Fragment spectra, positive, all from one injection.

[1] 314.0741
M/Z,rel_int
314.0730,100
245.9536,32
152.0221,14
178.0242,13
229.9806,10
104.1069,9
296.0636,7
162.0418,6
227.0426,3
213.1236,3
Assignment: Losses from the precursor: H2O to 296.0636, C6H10O5 to 152.0221. By mass alone: 104.1069 C5H14NO+. Elutes at 0.3 min.

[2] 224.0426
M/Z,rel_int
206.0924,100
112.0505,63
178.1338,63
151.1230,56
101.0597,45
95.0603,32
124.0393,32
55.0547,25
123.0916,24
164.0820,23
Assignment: Best ion formula, uncertain: C7H11KN3O3+. This ion alone may not settle the call. Elutes at 0.3 min.
Peaks:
  55.0547: C4H7+
  95.0603: C5H7N2+
  101.0597: C5H9O2+
  112.0505: C4H6N3O+
  124.0393: C6H6NO2+

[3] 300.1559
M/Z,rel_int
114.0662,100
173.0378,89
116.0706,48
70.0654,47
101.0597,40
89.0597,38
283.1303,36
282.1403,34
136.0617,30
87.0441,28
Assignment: Losses from the precursor: NH3 to 283.1303. By mass alone: 116.0706 C5H10NO2+, 89.0597 C4H9O2+, 87.0441 C4H7O2+, 70.0654 C4H8N+. Elutes at 0.4 min.

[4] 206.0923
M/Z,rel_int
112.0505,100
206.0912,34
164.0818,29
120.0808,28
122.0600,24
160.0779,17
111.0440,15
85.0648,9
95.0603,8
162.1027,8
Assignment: Best ion formula, uncertain: C10H12N3O2+. Elutes at 0.5 min.
Peaks:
  85.0648: C5H9O+
  95.0603: C5H7N2+
  111.0440: C6H7O2+ (C4H5N3 lost)
  112.0505: C4H6N3O+ (C6H6O lost)
  120.0808: C8H10N+ (C2H2N2O2 lost)
  122.0600: C7H8NO+ (C3H4N2O lost)
  162.1027: C9H12N3+ (CO2 lost)
  164.0818: C8H10N3O+ (C2H2O lost)
  206.0912: C10H12N3O2+ precursor

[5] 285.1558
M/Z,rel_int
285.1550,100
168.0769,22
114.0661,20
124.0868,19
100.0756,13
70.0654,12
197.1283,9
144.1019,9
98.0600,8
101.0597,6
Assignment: Ranked ion formulas (unconfirmed): C12H21N4O4+ (85% of fragment height). If right, neutral C12H20N4O4, [M+H]+. Under C12H21N4O4+: peaks explained: 197.1283 C10H17N2O2+, 168.0769 C7H10N3O2+, 144.1019 C7H14NO2+, 124.0868 C6H10N3+, 114.0661 C4H8N3O+, 101.0597 C5H9O2+, 100.0756 C5H10NO+, 98.0600 C5H8NO+, 70.0654 C4H8N+. Elutes at 0.5 min.

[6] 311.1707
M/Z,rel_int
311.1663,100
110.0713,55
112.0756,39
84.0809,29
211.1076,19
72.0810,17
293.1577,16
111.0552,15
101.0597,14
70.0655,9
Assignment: Ranked ion formulas (unconfirmed): C14H23N4O4+ (94% of fragment height). If right, neutral C14H22N4O4, [M+H]+. Under C14H23N4O4+: fragments: 211.1076 C10H15N2O3+, 112.0756 C6H10NO+, 111.0552 C5H7N2O+, 110.0713 C5H8N3+, 101.0597 C5H9O2+, 84.0809 C5H10N+, 72.0810 C4H10N+, 70.0655 C4H8N+. Elutes at 0.7 min.

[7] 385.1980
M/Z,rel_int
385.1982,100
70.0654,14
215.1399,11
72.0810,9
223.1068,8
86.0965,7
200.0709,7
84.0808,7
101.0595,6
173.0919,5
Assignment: By mass alone: 173.0919 C7H13N2O3+, 86.0965 C5H12N+, 84.0808 C5H10N+, 72.0810 C4H10N+, 70.0654 C4H8N+. Ranked ion formulas (unconfirmed): C18H29N2O7+ (87% of fragment height). Elutes at 1.0 min.

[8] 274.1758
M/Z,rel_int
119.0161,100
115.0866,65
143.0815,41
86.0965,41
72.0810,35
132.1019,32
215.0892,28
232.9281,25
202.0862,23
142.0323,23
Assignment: The ion is C12H24N3O4+. This ion alone may not settle the call. Elutes at 1.0 min.
Peaks:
  72.0810: C4H10N+
  86.0965: C5H12N+
  115.0866: C5H11N2O+
  132.1019: C6H14NO2+
  143.0815: C6H11N2O2+

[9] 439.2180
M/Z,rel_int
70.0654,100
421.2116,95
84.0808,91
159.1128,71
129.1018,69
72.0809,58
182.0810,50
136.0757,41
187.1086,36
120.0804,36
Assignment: By mass alone: 159.1128 C7H15N2O2+, 136.0757 C8H10NO+, 120.0804 C8H10N+, 84.0808 C5H10N+, 72.0809 C4H10N+, 70.0654 C4H8N+. Elutes at 1.1 min.

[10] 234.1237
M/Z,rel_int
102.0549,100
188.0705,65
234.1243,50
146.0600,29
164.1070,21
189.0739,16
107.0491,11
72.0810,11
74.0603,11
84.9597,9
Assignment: Best ion formula, uncertain: C12H16N3O2+. Elutes at 1.2 min.
Peaks:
  72.0810: C4H10N+
  74.0603: C3H8NO+
  102.0549: C4H8NO2+
  107.0491: C7H7O+
  146.0600: C9H8NO+ (C3H8N2O lost)
  164.1070: C10H14NO+ (C2H2N2O lost)
  188.0705: C11H10NO2+ (CH6N2 lost)
  234.1243: C12H16N3O2+ precursor

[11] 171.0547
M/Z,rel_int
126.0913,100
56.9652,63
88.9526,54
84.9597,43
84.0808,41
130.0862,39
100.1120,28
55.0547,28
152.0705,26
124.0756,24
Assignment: By mass alone: 55.0547 C4H7+. Elutes at 1.2 min.

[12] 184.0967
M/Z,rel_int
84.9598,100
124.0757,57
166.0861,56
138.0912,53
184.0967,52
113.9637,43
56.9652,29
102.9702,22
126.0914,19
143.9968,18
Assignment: Likely formula C9H13NO3 ([M+H]+, ion C9H14NO3+). Elutes at 1.3 min.

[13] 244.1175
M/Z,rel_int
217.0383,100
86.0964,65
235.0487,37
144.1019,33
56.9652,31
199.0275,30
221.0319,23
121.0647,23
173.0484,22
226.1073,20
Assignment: Best ion formula, uncertain: C11H18NO5+. Elutes at 1.3 min.

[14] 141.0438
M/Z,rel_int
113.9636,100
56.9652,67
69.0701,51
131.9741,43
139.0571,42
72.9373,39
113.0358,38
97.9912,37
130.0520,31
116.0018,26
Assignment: Unknown. Elutes at 1.4 min.

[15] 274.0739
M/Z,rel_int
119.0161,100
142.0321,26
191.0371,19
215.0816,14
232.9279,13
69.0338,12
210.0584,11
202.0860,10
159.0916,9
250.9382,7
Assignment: Best ion formula, uncertain: C11H16NO5S+. Elutes at 1.5 min.
Peaks:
  69.0338: C4H5O+
  119.0161: C4H7O2S+
  142.0321: C6H8NOS+
  191.0371: C7H11O4S+ (C4H5NO lost)
  210.0584: C10H12NO2S+ (CH2O2 + H2O lost)

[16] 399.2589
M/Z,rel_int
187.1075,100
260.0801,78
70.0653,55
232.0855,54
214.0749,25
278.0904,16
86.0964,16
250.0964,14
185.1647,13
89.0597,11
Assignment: Likely formula C19H34N4O5 ([M+H]+, ion C19H35N4O5+). Elutes at 1.8 min.
Peaks:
  70.0653: C4H8N+
  86.0964: C5H12N+
  185.1647: C10H21N2O+
  187.1075: C8H15N2O3+
Structure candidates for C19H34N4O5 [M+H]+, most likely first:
  0.04 CC(C)CC(N)C(=O)NC(C(=O)N1CCCC1C(=O)NC(C)C(=O)O)C(C)C (in silico)
  0.03 CCC(C)C(NC(=O)C(N)C(C)C)C(=O)N1CCCC1C(=O)NC(C)C(=O)O (in silico)
  0.03 CCC(C)C(N)C(=O)NC(C(=O)N1CCCC1C(=O)NC(C)C(=O)O)C(C)C (in silico)
  0.90 something else

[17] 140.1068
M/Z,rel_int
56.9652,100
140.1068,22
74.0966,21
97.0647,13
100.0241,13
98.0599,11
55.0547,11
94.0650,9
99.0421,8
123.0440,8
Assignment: The ion is C8H14NO+. Elutes at 1.8 min.

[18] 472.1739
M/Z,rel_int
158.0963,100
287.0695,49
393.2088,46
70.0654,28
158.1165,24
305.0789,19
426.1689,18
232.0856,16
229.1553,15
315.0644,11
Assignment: Losses from the precursor: CH2O2 to 426.1689. By mass alone: 158.0963 C11H12N+, 70.0654 C4H8N+. Elutes at 1.8 min.

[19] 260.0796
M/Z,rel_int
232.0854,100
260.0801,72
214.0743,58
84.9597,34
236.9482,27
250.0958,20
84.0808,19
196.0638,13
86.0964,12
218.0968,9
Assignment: Reads as calcium adduct ion (CaC9H18NO5+). Elutes at 1.8 min.

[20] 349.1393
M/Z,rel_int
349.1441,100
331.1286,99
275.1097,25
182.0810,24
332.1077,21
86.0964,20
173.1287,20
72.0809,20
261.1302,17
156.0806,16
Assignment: Best ion formula, uncertain: C17H21N2O6+. Elutes at 1.9 min.
Peaks:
  72.0809: C4H10N+
  86.0964: C5H12N+
  156.0806: C11H10N+
  182.0810: C9H12NO3+
  331.1286: C17H19N2O5+ (H2O lost)

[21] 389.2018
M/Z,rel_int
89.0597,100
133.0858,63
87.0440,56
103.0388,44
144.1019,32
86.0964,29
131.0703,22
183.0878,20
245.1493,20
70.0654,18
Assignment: By mass alone: 144.1019 C7H14NO2+, 131.0703 C6H11O3+, 103.0388 C4H7O3+, 89.0597 C4H9O2+, 87.0440 C4H7O2+, 86.0964 C5H12N+, 70.0654 C4H8N+. Ranked ion formulas (unconfirmed): C16H29N4O7+ (97% of fragment height). Elutes at 2.0 min.

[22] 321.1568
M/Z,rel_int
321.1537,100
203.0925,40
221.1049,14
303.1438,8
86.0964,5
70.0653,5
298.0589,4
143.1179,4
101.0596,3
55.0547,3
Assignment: By mass alone: 143.1179 C7H15N2O+, 86.0964 C5H12N+, 70.0653 C4H8N+, 55.0547 C4H7+. Ranked ion formulas (unconfirmed): C15H21N4O4+ (81% of fragment height). Elutes at 2.3 min.

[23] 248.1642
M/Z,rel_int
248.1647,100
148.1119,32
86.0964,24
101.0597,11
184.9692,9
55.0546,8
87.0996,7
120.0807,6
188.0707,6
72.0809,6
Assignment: Best ion formula, uncertain: C15H22NO2+. Elutes at 2.4 min.
Peaks:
  55.0546: C4H7+
  72.0809: C4H10N+
  86.0964: C5H12N+
  101.0597: C5H9O2+
  120.0807: C8H10N+
  148.1119: C10H14N+
  248.1647: C15H22NO2+ precursor

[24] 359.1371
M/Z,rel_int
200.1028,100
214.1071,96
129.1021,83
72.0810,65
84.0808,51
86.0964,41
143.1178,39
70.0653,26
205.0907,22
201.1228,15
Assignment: By mass alone: 86.0964 C5H12N+, 84.0808 C5H10N+, 72.0810 C4H10N+, 70.0653 C4H8N+. Ranked ion formulas (unconfirmed): C14H23N4O5S+ (100% of fragment height). Elutes at 2.4 min.

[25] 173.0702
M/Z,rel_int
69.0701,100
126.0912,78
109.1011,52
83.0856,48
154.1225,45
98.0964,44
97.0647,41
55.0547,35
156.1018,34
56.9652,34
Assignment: By mass alone: 98.0964 C6H12N+, 69.0701 C5H9+, 55.0547 C4H7+. Elutes at 2.5 min.

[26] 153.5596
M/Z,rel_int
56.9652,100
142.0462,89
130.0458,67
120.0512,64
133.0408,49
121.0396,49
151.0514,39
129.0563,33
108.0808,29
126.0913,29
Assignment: No annotation. Elutes at 2.6 min.

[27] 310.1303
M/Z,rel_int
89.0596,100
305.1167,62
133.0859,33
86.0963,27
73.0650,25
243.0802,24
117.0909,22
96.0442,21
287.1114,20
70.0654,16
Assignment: By mass alone: 89.0596 C4H9O2+, 86.0963 C5H12N+, 73.0650 C4H9O+, 70.0654 C4H8N+. Elutes at 2.7 min.

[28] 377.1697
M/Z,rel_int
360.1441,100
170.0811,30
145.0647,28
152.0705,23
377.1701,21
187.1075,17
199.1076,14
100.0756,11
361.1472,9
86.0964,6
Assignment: Losses from the precursor: NH3 to 360.1441. Ranked ion formulas (unconfirmed): C19H25N2O6+ (95% of fragment height). Under C19H25N2O6+: fragment formulas: 360.1441 C19H22NO6+, 199.1076 C9H15N2O3+, 187.1075 C8H15N2O3+, 170.0811 C8H12NO3+, 152.0705 C8H10NO2+, 145.0647 C10H9O+, 100.0756 C5H10NO+, 86.0964 C5H12N+. Elutes at 2.8 min.

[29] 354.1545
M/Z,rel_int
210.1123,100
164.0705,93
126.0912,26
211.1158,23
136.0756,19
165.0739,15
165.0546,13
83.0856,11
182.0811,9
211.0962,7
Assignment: Best ion formula, uncertain: C17H24NO7+. Elutes at 3.0 min.
Peaks:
  83.0856: C6H11+
  126.0912: C7H12NO+
  136.0756: C8H10NO+
  164.0705: C9H10NO2+
  165.0546: C9H9O3+
  182.0811: C9H12NO3+
  210.1123: C11H16NO3+
  211.0962: C11H15O4+

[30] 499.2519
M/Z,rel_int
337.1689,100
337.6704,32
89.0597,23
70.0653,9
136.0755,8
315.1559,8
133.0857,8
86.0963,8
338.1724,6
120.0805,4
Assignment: By mass alone: 89.0597 C4H9O2+, 86.0963 C5H12N+, 70.0653 C4H8N+. Elutes at 3.1 min.

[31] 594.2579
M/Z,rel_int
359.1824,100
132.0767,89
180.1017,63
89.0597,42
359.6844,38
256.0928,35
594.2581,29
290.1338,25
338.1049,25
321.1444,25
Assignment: By mass alone: 89.0597 C4H9O2+. Elutes at 3.2 min.

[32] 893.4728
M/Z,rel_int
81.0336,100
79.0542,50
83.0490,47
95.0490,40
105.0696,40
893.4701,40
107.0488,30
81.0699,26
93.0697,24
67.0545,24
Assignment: By mass alone: 105.0696 C8H9+, 93.0697 C7H9+, 81.0699 C6H9+, 81.0336 C5H5O+, 79.0542 C6H7+, 67.0545 C5H7+. Elutes at 3.5 min.

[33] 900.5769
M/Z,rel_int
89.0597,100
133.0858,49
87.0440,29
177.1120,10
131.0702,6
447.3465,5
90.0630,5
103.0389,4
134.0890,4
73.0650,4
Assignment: Best ion formula, uncertain: C40H86NO20+. Elutes at 3.5 min.
Peaks:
  87.0440: C4H7O2+
  89.0597: C4H9O2+
  131.0702: C6H11O3+
  177.1120: C8H17O4+
  447.3465: C28H47O4+

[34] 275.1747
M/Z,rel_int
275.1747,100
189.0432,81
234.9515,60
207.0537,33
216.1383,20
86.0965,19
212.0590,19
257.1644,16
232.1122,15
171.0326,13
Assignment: Best ion formula, uncertain: C16H23N2O2+. Much of the strong signal is not assigned to this ion. Elutes at 3.6 min.

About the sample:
Organism: Homo sapiens
Mass spectrometer: Q Exactive
Study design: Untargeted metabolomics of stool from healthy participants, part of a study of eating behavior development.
Extract: ethanol-water (9:1)
Method: C18 RP-UHPLC, Q Exactive, positive mode
Material: stool
Clinical group: healthy
Data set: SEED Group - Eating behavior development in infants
Tags: Metabolomics
Accession: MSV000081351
